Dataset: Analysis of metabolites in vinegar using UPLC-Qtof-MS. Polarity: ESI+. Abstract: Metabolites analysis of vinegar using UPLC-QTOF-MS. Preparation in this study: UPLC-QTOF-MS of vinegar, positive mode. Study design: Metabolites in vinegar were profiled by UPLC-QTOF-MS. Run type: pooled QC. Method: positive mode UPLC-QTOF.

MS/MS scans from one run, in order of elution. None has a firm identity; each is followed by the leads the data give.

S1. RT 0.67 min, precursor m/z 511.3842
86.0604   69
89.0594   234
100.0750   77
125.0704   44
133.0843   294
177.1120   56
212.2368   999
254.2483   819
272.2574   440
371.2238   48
Fragments with one fitting formula: 89.0594 C4H9O2+, 86.0604 C4H8NO+. No confident formula. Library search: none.

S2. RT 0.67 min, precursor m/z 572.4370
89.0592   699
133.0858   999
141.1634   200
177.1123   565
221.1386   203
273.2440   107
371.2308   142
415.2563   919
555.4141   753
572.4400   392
Tentatively CCCCCCCCCCOCCOCCOCCOCCOCCOCCOCCOCCOCCO or a related isomer (C28H58O10, [M+NH4]+).
Ranked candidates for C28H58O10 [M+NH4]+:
- CCCCCCCCCCOCCOCCOCCOCCOCCOCCOCCOCCOCCO: 0.38
- none of these: 0.62
Annotated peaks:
- 89.0592 C4H9O2+
- 133.0858 C6H13O3+
- 141.1634 C10H21+
- 177.1123 C8H17O4+
- 221.1386 C10H21O5+
- 572.4400 C28H62NO10+ precursor

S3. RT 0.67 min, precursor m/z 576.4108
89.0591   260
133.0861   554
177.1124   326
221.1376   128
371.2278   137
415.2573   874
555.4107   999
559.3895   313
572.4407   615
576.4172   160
Mass differences fit NH3 to 559.3895. Fragments with one fitting formula: 89.0591 C4H9O2+. No confident formula. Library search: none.

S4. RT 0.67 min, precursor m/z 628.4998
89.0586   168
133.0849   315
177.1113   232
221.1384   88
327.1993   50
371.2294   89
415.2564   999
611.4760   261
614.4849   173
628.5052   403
The ion is C32H70NO10+.

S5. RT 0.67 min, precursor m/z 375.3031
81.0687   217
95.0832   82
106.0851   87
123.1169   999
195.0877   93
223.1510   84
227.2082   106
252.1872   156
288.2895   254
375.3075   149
Ranked ion formulas (unconfirmed): C28H39+ 0.60. If C28H39+: assigned ions: 123.1169 C9H15+, 95.0832 C7H11+, 81.0687 C6H9+. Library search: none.

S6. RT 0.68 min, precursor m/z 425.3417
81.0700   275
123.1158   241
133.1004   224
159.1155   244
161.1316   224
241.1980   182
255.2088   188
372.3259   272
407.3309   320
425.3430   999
Ion formula probably C29H45O2+.
Annotated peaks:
- 81.0700 C6H9+
- 123.1158 C9H15+
- 133.1004 C10H13+
- 159.1155 C12H15+
- 161.1316 C12H17+
- 255.2088 C19H27+ (loss of C10H18O2)
- 407.3309 C29H43O+ (loss of H2O)
- 425.3430 C29H45O2+ precursor

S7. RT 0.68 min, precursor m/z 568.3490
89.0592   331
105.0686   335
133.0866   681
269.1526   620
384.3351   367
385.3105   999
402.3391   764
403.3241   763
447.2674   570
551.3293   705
Fragments with one fitting formula: 89.0592 C4H9O2+. No confident formula. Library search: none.

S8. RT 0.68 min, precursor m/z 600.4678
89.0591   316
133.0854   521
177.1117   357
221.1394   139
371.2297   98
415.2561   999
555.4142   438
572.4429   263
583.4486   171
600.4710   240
Tentatively Polidocanol, CCCCCCCCCCCCOCCOCCOCCOCCOCCOCCOCCOCCOCCO or a related isomer (C30H62O10, [M+NH4]+). Class: Organooxygen compounds.
Ranked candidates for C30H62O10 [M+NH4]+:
- Polidocanol, CCCCCCCCCCCCOCCOCCOCCOCCOCCOCCOCCOCCOCCO: 0.68
- none of these: 0.32
Annotated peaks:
- 89.0591 C4H9O2+
- 133.0854 C6H13O3+
- 177.1117 C8H17O4+
- 415.2561 C18H39O10+ (loss of C12H27N)
- 600.4710 C30H66NO10+ precursor

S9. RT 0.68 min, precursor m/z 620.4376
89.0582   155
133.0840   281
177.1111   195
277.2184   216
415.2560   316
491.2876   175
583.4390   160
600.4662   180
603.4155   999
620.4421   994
Mass differences fit NH3 to 603.4155. Fragments with one fitting formula: 89.0582 C4H9O2+. No confident formula. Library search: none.

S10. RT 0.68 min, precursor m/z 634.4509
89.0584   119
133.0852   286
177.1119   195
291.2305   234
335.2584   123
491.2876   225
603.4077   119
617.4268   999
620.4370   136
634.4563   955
Tentatively Nonoxynol-9, CCCCCCCCCc1ccc(OCCOCCOCCOCCOCCOCCOCCOCCOCCO)cc1 (C33H60O10, [M+NH4]+). Class: Phenol ethers.
Ranked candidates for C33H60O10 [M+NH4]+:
- Nonoxynol-9, CCCCCCCCCc1ccc(OCCOCCOCCOCCOCCOCCOCCOCCOCCO)cc1: 0.62
- CCC(C)CCC(CC)c1ccc(OCCOCCOCCOCCOCCOCCOCCOCCOCCO)cc1: 0.07
- CCC(C)CC(C)(CC)c1ccc(OCCOCCOCCOCCOCCOCCOCCOCCOCCO)cc1: 0.06
- CCCCCCC(C)(C)c1ccc(OCCOCCOCCOCCOCCOCCOCCOCCOCCO)cc1: 0.04
- none of these: 0.21
Annotated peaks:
- 89.0584 C4H9O2+
- 133.0852 C6H13O3+
- 177.1119 C8H17O4+
- 291.2305 C19H31O2+
- 491.2876 C24H43O10+ (loss of C9H21N)
- 603.4077 C32H59O10+ (loss of CH5N)
- 617.4268 C33H61O10+ (loss of NH3)
- 620.4370 C32H62NO10+ (loss of CH2)

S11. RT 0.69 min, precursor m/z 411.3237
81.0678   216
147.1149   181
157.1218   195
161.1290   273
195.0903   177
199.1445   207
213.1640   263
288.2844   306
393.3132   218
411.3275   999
Ion formula probably C28H43O2+.

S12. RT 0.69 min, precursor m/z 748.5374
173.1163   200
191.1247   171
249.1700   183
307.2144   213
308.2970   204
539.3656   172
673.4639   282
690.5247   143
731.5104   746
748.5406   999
Mass differences fit NH3 to 731.5104. Ranked ion formulas (unconfirmed): C42H74N3O8+ 0.15; C40H75N3NaO8+ 0.10. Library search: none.

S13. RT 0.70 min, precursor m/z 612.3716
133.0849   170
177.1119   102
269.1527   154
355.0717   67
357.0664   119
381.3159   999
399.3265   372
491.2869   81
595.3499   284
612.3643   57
Mass differences fit NH3 to 595.3499. Ranked ion formulas (unconfirmed): C32H54NO10+ 0.28. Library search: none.

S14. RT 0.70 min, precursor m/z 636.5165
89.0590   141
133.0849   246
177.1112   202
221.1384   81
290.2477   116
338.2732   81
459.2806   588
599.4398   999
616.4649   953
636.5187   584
Fragments with one fitting formula: 89.0590 C4H9O2+. No confident formula. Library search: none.

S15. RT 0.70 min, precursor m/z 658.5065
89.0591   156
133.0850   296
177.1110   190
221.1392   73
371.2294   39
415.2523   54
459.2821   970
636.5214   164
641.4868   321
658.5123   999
Ion formula probably C33H72NO11+.
Ranked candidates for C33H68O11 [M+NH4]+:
- CCCCCCCCCCCC(C)OCCOCCOCCOCCOCCOCCOCCOCCOCCOCCO: 0.28
- C13-Alcohol-10-ethoxylate, CCCCCCCCCCCCCOCCOCCOCCOCCOCCOCCOCCOCCOCCOCCO: 0.10
- none of these: 0.62
Annotated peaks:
- 89.0591 C4H9O2+
- 133.0850 C6H13O3+
- 177.1110 C8H17O4+
- 415.2523 C18H39O10+
- 459.2821 C20H43O11+ (loss of C13H29N)
- 641.4868 C33H69O11+ (loss of NH3)
- 658.5123 C33H72NO11+ precursor

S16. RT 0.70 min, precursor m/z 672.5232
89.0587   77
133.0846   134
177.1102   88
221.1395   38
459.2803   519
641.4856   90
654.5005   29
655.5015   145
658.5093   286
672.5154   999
Ion formula probably C34H74NO11+.
Ranked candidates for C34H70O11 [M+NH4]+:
- CCCCCCCCCCCCCCOCCOCCOCCOCCOCCOCCOCCOCCOCCOCCO: 0.21
- CCCCCCCCOCCOCCOCCOCCOCCOCCOCCOCCOCCOCCOCCCCCC: 0.05
- none of these: 0.74
Annotated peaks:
- 89.0587 C4H9O2+
- 133.0846 C6H13O3+
- 177.1102 C8H17O4+
- 459.2803 C20H43O11+
- 641.4856 C33H69O11+ (loss of CH5N)
- 655.5015 C34H71O11+ (loss of NH3)
- 672.5154 C34H74NO11+ precursor

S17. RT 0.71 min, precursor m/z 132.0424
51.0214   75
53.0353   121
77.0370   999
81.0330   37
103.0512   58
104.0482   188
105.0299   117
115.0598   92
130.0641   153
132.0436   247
Mass differences fit CO to 104.0482. Ranked ion formulas (unconfirmed): C8H6NO+ 0.49. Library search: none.

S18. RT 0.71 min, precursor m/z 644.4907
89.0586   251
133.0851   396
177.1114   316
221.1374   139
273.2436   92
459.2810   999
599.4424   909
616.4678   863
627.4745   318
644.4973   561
Tentatively CCCCCCCCCCCCOCCOCCOCCOCCOCCOCCOCCOCCOCCOCCO or a related isomer (C32H66O11, [M+NH4]+). Class: Organooxygen compounds.
Ranked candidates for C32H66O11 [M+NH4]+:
- CCCCCCCCCCCCOCCOCCOCCOCCOCCOCCOCCOCCOCCOCCO: 0.58
- none of these: 0.42
Annotated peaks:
- 89.0586 C4H9O2+
- 133.0851 C6H13O3+
- 177.1114 C8H17O4+
- 221.1374 C10H21O5+
- 459.2810 C20H43O11+ (loss of C12H27N)
- 644.4973 C32H70NO11+ precursor

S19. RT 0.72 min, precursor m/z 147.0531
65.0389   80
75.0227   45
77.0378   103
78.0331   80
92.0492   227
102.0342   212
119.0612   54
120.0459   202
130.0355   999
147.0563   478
Likely formula C8H6N2O ([M+H]+, ion C8H7N2O+).

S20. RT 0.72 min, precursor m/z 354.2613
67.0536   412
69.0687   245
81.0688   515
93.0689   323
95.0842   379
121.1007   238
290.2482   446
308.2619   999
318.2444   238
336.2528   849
Likely formula C20H35NO4 ([M+H]+, ion C20H36NO4+).
Annotated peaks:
- 67.0536 C5H7+
- 69.0687 C5H9+
- 81.0688 C6H9+
- 93.0689 C7H9+
- 95.0842 C7H11+
- 121.1007 C9H13+
- 290.2482 C19H32NO+ (loss of CH2O2 + H2O)
- 318.2444 C20H32NO2+ (loss of 2 H2O)
- 336.2528 C20H34NO3+ (loss of H2O)

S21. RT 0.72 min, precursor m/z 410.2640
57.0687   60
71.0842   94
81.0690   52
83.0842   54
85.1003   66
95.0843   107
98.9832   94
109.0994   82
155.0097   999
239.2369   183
[M+NH4]+ of C19H37O6P; probably CPA(16:0/0:0), CCCCCCCCCCCCCCCC(=O)OCC1COP(=O)(O)O1 or a near isomer. Class: Glycerophospholipids.
Ranked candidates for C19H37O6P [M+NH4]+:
- CPA(16:0/0:0), CCCCCCCCCCCCCCCC(=O)OCC1COP(=O)(O)O1: 0.70
- none of these: 0.30
Annotated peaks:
- 57.0687 C4H9+
- 71.0842 C5H11+
- 81.0690 C6H9+
- 83.0842 C6H11+
- 85.1003 C6H13+
- 95.0843 C7H11+
- 98.9832 H4O4P+
- 109.0994 C8H13+
- 155.0097 C3H8O5P+
- 239.2369 C16H31O+ (loss of C3H10NO5P)

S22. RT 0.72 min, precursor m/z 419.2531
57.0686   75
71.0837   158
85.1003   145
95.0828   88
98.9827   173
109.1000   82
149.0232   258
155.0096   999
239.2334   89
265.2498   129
Ion formula probably C21H40O6P+. This ion alone may not settle the call.
Annotated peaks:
- 57.0686 C4H9+
- 71.0837 C5H11+
- 85.1003 C6H13+
- 98.9827 H4O4P+
- 109.1000 C8H13+
- 149.0232 C8H5O3+
- 155.0096 C3H8O5P+
- 239.2334 C16H31O+ (loss of C5H9O5P)
- 265.2498 C18H33O+ (loss of C3H7O5P)

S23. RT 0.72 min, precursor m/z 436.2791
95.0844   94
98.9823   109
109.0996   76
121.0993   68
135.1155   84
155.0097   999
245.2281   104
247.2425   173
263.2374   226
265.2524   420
Ion formula probably C21H43NO6P+.
Annotated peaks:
- 95.0844 C7H11+
- 98.9823 H4O4P+
- 109.0996 C8H13+
- 121.0993 C9H13+
- 135.1155 C10H15+
- 155.0097 C3H8O5P+
- 247.2425 C18H31+ (loss of C3H12NO6P)
- 263.2374 C18H31O+ (loss of C3H12NO5P)
- 265.2524 C18H33O+ (loss of C3H10NO5P)

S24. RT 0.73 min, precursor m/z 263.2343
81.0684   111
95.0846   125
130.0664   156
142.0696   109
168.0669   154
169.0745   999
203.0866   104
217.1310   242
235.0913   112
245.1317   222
Ion formula probably C18H31O+. May be an in-source fragment. Some main peaks are unassigned, so the spectrum may be mixed.

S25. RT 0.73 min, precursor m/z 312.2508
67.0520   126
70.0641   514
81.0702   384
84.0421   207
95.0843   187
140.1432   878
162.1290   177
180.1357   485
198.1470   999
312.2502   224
Ion formula probably C16H35NNaO3+. This ion alone may not settle the call.
Annotated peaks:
- 70.0641 C4H8N+
- 81.0702 C6H9+
- 140.1432 C9H18N+ (loss of C7H17NaO3)
- 180.1357 C9H19NNaO+ (loss of C7H16O2)
- 198.1470 C9H21NNaO2+ (loss of C7H14O)
- 312.2502 C16H35NNaO3+ precursor

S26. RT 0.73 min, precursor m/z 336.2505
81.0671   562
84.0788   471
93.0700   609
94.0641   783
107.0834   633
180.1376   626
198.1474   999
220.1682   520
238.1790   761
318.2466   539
Ranked ion formulas (unconfirmed): C20H34NO3+ 0.71. If C20H34NO3+: fragments: 238.1790 C14H24NO2+, 220.1682 C14H22NO+, 198.1474 C11H20NO2+, 180.1376 C11H18NO+, 107.0834 C8H11+, 94.0641 C6H8N+, 93.0700 C7H9+, 84.0788 C5H10N+. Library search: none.

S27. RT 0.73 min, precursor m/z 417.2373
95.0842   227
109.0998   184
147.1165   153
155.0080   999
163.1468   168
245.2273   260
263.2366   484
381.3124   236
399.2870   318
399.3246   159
No confident formula. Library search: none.

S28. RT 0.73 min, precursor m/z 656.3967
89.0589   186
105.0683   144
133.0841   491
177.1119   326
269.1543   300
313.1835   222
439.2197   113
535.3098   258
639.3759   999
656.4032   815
Mass differences fit NH3 to 639.3759. Fragments with one fitting formula: 89.0589 C4H9O2+. Ranked ion formulas (unconfirmed): C34H58NO11+ 0.15. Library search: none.

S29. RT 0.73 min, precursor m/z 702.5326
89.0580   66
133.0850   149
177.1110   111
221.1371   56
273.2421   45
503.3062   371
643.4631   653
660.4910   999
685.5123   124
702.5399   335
Mass differences fit NH3 to 685.5123, C3H6 to 660.4910, C3H9N to 643.4631. Fragments with one fitting formula: 89.0580 C4H9O2+. Ranked ion formulas (unconfirmed): C39H77NO7P+ 0.14. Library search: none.

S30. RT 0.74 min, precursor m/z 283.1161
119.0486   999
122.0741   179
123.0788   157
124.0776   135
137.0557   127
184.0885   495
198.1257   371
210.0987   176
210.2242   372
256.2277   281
Ion formula probably C14H19O6+.
Annotated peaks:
- 119.0486 C8H7O+ (loss of C6H12O5)
- 123.0788 C8H11O+ (loss of C6H8O5)
